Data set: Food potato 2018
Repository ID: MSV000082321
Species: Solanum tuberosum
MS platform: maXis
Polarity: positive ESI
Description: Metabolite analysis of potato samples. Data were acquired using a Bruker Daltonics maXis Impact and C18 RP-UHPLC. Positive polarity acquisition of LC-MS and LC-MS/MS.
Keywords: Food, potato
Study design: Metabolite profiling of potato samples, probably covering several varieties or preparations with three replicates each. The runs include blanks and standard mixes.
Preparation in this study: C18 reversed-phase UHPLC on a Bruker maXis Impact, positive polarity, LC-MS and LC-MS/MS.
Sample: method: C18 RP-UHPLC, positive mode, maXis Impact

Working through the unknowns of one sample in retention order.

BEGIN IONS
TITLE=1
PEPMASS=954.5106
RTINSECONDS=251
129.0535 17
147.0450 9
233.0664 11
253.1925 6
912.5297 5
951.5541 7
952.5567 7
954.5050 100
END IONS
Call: The ion is C48H76NO18+. This scan alone may not settle the call.

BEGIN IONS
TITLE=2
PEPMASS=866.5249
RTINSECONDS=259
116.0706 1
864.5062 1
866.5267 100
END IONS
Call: Ion formula probably C46H76NO14+.

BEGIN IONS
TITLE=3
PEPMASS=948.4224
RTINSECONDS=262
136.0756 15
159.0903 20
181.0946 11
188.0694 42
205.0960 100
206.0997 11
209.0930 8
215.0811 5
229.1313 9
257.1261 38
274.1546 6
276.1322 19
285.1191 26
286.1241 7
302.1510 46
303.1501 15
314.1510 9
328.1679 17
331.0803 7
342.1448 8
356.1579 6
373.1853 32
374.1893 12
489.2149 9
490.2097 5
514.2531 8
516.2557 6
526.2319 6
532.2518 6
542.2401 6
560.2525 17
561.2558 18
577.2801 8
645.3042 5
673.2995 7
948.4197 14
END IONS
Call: Ion formula probably C49H58N9O11+. (p = 0.72).
Assigned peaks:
  948.4197: C49H58N9O11+ precursor
  274.1546: C15H20N3O2+
  257.1261: C11H13N8+
  215.0811: C12H11N2O2+
  209.0930: C10H13N2O3+
  205.0960: C11H13N2O2+
  188.0694: C11H10NO2+
  159.0903: C10H11N2+
  136.0756: C8H10NO+

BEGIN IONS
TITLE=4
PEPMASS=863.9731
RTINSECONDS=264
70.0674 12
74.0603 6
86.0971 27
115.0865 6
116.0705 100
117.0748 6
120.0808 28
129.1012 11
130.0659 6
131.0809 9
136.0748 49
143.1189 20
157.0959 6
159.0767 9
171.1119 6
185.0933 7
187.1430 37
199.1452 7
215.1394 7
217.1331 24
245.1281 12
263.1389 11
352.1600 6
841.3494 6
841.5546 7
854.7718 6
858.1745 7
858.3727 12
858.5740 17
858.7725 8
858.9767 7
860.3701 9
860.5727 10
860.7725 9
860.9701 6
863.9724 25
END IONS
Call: Low-mass fragments fit 131.0809 C5H11N2O2+, 130.0659 C9H8N+, 120.0808 C8H10N+, 116.0705 C5H10NO2+, 115.0865 C5H11N2O+, 86.0971 C5H12N+, 74.0603 C3H8NO+. Commonly read as 120.0808 (phenylalanine immonium), 86.0971 (leucine or isoleucine immonium), though other structures fit.

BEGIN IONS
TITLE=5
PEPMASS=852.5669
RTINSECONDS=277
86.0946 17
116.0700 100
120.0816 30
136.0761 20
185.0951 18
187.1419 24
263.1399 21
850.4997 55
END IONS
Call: Low-mass fragments fit 136.0761 C8H10NO+, 120.0816 C8H10N+, 116.0700 C5H10NO2+. Commonly read as 136.0761 (tyrosine immonium), 120.0816 (phenylalanine immonium), though other structures fit.

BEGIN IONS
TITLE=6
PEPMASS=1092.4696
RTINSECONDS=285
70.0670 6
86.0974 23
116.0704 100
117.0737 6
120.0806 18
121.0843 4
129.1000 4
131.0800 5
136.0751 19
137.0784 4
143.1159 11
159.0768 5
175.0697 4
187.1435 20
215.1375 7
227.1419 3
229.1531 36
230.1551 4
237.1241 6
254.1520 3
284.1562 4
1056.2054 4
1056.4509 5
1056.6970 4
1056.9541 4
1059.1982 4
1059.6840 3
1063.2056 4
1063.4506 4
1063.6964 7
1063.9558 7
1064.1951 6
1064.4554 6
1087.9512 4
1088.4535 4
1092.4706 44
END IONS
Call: Low-mass fragments fit 120.0806 C8H10N+, 116.0704 C5H10NO2+, 86.0974 C5H12N+. Commonly read as 120.0806 (phenylalanine immonium), 86.0974 (leucine or isoleucine immonium), though other structures fit.

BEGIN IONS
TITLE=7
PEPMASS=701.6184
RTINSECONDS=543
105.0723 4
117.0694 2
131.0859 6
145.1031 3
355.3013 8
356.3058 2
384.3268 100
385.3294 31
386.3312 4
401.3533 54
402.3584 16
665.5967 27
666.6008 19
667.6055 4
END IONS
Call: Ion formula probably C44H81N2O4+. Likely class: Fatty Acyls. (p = 0.67).
Assigned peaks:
  666.6008: C44H78N2O2+•
  665.5967: C44H77N2O2+ loss of 2 H2O
  401.3533: C26H45N2O+
  384.3268: C26H42NO+
  355.3013: C25H39O+
  131.0859: C10H11+
Chance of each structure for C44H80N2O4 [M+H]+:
  CCCCCCC(O)CCCCCCCCCCC(=O)NCc1cccc(CNC(=O)CCCCCCCCCCC(O)CCCCCC)c1: 0.28
  CCCCCCC(O)CCCCCCCCCCC(=O)NCc1ccc(CNC(=O)CCCCCCCCCCC(O)CCCCCC)cc1: 0.17
  CCCCCCCC(O)CCCCCCCCCC(=O)NCc1cccc(CNC(=O)CCCCCCCCCC(O)CCCCCCC)c1: 0.03
  something else: 0.52

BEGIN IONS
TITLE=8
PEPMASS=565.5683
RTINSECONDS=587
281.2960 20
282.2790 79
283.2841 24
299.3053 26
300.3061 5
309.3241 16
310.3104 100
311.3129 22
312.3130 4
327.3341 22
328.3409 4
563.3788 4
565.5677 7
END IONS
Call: Likely N-[2-(hexadecanoylamino)ethyl]octadecanamide, CCCCCCCCCCCCCCCCCC(=O)NCCNC(=O)CCCCCCCCCCCCCCC or a close isomer (C36H72N2O2, [M+H]+). Likely class: Fatty Acyls. (p = 0.73).
Assigned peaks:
  565.5677: C36H73N2O2+ precursor
  327.3341: C20H43N2O+
  310.3104: C20H40NO+
  309.3241: C20H41N2+
  299.3053: C18H39N2O+
  282.2790: C18H36NO+
  281.2960: C18H37N2+
Chance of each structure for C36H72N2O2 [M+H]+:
  N-[2-(hexadecanoylamino)ethyl]octadecanamide, CCCCCCCCCCCCCCCCCC(=O)NCCNC(=O)CCCCCCCCCCCCCCC: 0.73
  something else: 0.27

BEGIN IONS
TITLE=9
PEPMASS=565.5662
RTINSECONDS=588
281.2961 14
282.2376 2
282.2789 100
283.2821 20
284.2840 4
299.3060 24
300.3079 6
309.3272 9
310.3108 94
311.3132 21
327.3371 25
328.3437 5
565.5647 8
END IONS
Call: Likely N-[2-(hexadecanoylamino)ethyl]octadecanamide, CCCCCCCCCCCCCCCCCC(=O)NCCNC(=O)CCCCCCCCCCCCCCC or a close isomer (C36H72N2O2, [M+H]+). Likely class: Fatty Acyls. (p = 0.73).
Assigned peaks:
  565.5647: C36H73N2O2+ precursor
  327.3371: C20H43N2O+
  310.3108: C20H40NO+
  309.3272: C20H41N2+
  299.3060: C18H39N2O+
  282.2789: C18H36NO+
  281.2961: C18H37N2+
Chance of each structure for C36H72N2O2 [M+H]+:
  N-[2-(hexadecanoylamino)ethyl]octadecanamide, CCCCCCCCCCCCCCCCCC(=O)NCCNC(=O)CCCCCCCCCCCCCCC: 0.73
  something else: 0.27

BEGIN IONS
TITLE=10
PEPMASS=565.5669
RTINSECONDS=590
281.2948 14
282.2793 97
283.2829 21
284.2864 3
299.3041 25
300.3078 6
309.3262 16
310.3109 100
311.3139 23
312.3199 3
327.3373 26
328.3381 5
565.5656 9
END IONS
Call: Likely N-[2-(hexadecanoylamino)ethyl]octadecanamide, CCCCCCCCCCCCCCCCCC(=O)NCCNC(=O)CCCCCCCCCCCCCCC or a close isomer (C36H72N2O2, [M+H]+). Likely class: Fatty Acyls. (p = 0.73).
Assigned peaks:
  565.5656: C36H73N2O2+ precursor
  327.3373: C20H43N2O+
  310.3109: C20H40NO+
  309.3262: C20H41N2+
  299.3041: C18H39N2O+
  282.2793: C18H36NO+
  281.2948: C18H37N2+
Chance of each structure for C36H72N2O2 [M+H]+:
  N-[2-(hexadecanoylamino)ethyl]octadecanamide, CCCCCCCCCCCCCCCCCC(=O)NCCNC(=O)CCCCCCCCCCCCCCC: 0.73
  something else: 0.27

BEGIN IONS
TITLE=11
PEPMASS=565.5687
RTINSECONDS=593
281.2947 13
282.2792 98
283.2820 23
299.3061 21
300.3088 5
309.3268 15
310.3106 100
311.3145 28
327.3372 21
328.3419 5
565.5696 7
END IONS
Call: Likely N-[2-(hexadecanoylamino)ethyl]octadecanamide, CCCCCCCCCCCCCCCCCC(=O)NCCNC(=O)CCCCCCCCCCCCCCC or a close isomer (C36H72N2O2, [M+H]+). Likely class: Fatty Acyls. (p = 0.73).
Assigned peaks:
  565.5696: C36H73N2O2+ precursor
  327.3372: C20H43N2O+
  310.3106: C20H40NO+
  309.3268: C20H41N2+
  299.3061: C18H39N2O+
  282.2792: C18H36NO+
  281.2947: C18H37N2+
Chance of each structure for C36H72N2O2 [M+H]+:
  N-[2-(hexadecanoylamino)ethyl]octadecanamide, CCCCCCCCCCCCCCCCCC(=O)NCCNC(=O)CCCCCCCCCCCCCCC: 0.73
  something else: 0.27

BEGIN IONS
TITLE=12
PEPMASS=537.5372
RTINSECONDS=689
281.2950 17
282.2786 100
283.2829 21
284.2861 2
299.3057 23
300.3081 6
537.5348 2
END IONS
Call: Tentatively N-[2-(hexadecanoylamino)ethyl]hexadecanamide, CCCCCCCCCCCCCCCC(=O)NCCNC(=O)CCCCCCCCCCCCCCC or a related isomer (C34H68N2O2, [M+H]+). Likely class: Fatty Acyls. (p = 0.68).
Assigned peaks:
  537.5348: C34H69N2O2+ precursor
  299.3057: C18H39N2O+
  282.2786: C18H36NO+
  281.2950: C18H37N2+
Chance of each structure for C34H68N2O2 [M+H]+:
  N-[2-(hexadecanoylamino)ethyl]hexadecanamide, CCCCCCCCCCCCCCCC(=O)NCCNC(=O)CCCCCCCCCCCCCCC: 0.68
  something else: 0.32
